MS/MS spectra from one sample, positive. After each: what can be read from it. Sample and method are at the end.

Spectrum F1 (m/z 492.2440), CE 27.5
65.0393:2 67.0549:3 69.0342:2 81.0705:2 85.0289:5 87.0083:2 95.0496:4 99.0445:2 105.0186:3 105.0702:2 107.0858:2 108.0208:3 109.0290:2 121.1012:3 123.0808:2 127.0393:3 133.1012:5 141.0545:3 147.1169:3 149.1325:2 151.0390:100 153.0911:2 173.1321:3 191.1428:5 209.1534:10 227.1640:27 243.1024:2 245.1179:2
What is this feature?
Best ion formula, uncertain: C22H38NO11+. The call may need more than this one scan.
Annotated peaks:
  m/z 85.0289 C4H5O2+
  m/z 95.0496 C6H7O+
  m/z 133.1012 C10H13+
  m/z 151.0390 C8H7O3+
  m/z 191.1428 C13H19O+
  m/z 209.1534 C13H21O2+
  m/z 227.1640 C13H23O3+

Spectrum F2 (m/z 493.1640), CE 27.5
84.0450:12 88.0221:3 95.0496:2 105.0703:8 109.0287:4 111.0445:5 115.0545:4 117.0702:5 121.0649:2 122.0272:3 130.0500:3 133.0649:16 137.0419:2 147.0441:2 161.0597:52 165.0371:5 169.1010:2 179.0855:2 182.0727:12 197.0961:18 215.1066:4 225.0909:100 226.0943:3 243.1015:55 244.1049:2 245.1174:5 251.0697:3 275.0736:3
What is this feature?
Candidate ion formulas, none certain: C23H29N2O8S+, score 0.58. Under C23H29N2O8S+: main product ions: 245.1174 C15H17O3+, 165.0371 C9H9OS+, 161.0597 C10H9O2+, 133.0649 C9H9O+, 117.0702 C9H9+, 111.0445 C6H7O2+, 105.0703 C8H9+, 84.0450 C4H6NO+.

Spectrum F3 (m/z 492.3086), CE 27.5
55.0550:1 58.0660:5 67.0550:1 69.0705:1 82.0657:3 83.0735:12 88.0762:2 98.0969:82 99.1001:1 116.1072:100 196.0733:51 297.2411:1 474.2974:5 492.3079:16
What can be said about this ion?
Candidate ion formulas, none certain: C24H47NO7P+, score 0.88; C29H43NNaO4+, score 0.09. If right, neutral C24H46NO7P, [M+H]+. Under C24H47NO7P+: main product ions: 474.2974 C24H45NO6P+, 196.0733 C6H15NO4P+, 116.1072 C6H14NO+, 98.0969 C6H12N+, 58.0660 C3H8N+.

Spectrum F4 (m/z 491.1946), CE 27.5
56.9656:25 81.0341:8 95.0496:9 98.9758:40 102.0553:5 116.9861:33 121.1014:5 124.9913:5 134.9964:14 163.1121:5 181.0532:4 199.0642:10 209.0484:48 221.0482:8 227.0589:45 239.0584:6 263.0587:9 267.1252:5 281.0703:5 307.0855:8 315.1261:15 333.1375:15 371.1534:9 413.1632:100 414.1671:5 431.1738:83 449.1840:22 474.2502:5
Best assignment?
Mass differences fit C2H2O to 449.1840, C2H4O2 to 431.1738. By mass alone: 121.1014 C9H13+, 102.0553 C4H8NO2+, 95.0496 C6H7O+, 81.0341 C5H5O+.

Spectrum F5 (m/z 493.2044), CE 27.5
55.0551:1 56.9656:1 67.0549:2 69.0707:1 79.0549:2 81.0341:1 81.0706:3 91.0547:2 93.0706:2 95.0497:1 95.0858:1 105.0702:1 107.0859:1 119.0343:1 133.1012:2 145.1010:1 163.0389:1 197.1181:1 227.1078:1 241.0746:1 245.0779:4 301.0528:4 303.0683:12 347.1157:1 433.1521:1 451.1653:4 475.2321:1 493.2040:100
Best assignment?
Best ion formula, uncertain: C23H34NaO10+.
Annotated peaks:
  m/z 55.0551 C4H7+
  m/z 67.0549 C5H7+
  m/z 69.0707 C5H9+
  m/z 79.0549 C6H7+
  m/z 81.0341 C5H5O+
  m/z 81.0706 C6H9+
  m/z 91.0547 C7H7+
  m/z 93.0706 C7H9+
  m/z 95.0497 C6H7O+
  m/z 95.0858 C7H11+
  m/z 105.0702 C8H9+
  m/z 107.0859 C8H11+
  m/z 119.0343 C4H7O4+
  m/z 133.1012 C10H13+
  m/z 145.1010 C11H13+
  m/z 163.0389 C9H7O3+
  m/z 197.1181 C11H17O3+
  m/z 227.1078 C15H15O2+
  m/z 245.0779 C12H14NaO4+
  m/z 301.0528 C10H14NaO9+ loss of C13H20O
  m/z 303.0683 C10H16NaO9+ loss of C13H18O
  m/z 493.2040 C23H34NaO10+ precursor

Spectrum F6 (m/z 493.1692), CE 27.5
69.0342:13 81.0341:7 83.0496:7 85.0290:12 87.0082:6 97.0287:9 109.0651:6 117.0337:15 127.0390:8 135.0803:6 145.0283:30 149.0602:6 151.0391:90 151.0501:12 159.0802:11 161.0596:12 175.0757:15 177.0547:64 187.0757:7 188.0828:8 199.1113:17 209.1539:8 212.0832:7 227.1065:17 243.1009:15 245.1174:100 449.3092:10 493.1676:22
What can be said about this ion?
By mass alone: 159.0802 C11H11O+, 135.0803 C9H11O+, 127.0390 C6H7O3+, 109.0651 C7H9O+, 97.0287 C5H5O2+, 87.0082 C3H3O3+, 85.0290 C4H5O2+, 83.0496 C5H7O+, 81.0341 C5H5O+.

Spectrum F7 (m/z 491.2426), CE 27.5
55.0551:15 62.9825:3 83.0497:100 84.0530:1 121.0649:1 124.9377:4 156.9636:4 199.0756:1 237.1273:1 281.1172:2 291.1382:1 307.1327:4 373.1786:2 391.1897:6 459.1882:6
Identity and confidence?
Best ion formula, uncertain: C30H35O6+.
Annotated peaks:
  m/z 55.0551 C4H7+
  m/z 83.0497 C5H7O+
  m/z 391.1897 C25H27O4+ loss of C5H8O2

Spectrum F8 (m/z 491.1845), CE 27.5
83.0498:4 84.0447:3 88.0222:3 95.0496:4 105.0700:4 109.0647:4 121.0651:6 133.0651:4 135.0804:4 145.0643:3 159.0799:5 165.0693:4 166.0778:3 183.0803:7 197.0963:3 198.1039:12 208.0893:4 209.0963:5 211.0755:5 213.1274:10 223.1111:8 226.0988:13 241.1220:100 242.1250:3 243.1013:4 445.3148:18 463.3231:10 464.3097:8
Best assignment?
By mass alone: 121.0651 C8H9O+. Candidate ion formulas, none certain: C24H31N2O7S+, score 0.09.

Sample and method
Organism listed for the study: Leonurus japonicus
Mass spectrometer: Q Exactive
Study: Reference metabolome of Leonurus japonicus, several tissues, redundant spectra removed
